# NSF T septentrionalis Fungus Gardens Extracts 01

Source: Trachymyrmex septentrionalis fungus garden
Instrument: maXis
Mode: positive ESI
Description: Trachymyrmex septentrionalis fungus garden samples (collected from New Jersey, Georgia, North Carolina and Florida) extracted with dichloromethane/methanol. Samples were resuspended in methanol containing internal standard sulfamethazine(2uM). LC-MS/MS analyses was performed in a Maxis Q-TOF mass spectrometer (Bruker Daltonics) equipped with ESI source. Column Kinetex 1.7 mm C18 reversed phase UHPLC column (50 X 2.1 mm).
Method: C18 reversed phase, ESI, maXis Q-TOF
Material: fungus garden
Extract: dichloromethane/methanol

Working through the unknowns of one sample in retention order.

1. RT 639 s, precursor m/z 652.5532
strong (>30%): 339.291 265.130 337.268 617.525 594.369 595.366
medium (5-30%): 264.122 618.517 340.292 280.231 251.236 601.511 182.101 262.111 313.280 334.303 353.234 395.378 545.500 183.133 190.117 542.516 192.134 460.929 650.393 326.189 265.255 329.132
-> Ion formula probably C39H74NO6+. This scan alone may not settle the call.

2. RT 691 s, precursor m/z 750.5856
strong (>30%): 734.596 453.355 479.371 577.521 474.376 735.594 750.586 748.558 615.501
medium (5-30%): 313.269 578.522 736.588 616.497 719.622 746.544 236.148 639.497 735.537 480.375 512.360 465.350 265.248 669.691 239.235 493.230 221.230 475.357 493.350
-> Ion formula probably C44H80NO8+.

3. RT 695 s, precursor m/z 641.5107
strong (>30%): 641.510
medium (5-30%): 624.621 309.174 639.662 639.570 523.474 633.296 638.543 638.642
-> Likely inorganic or metal-containing ion. Estimated probability 0.65.

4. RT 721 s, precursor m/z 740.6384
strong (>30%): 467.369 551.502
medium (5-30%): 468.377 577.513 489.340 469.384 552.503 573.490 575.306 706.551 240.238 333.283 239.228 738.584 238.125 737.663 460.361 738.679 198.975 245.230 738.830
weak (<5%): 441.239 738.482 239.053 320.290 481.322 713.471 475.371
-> Ion formula probably C44H86NO7+. This scan alone may not settle the call.

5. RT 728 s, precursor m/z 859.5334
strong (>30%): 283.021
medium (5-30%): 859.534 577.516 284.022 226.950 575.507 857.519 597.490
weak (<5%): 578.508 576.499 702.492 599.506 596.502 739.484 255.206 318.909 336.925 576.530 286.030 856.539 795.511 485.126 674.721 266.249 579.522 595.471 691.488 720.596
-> Ion C43H81NaO13P+, likely [M+Na]+ of C43H81O13P; structure open. Class: Glycerophospholipids. This scan alone may not settle the call. Estimated probability 0.84.
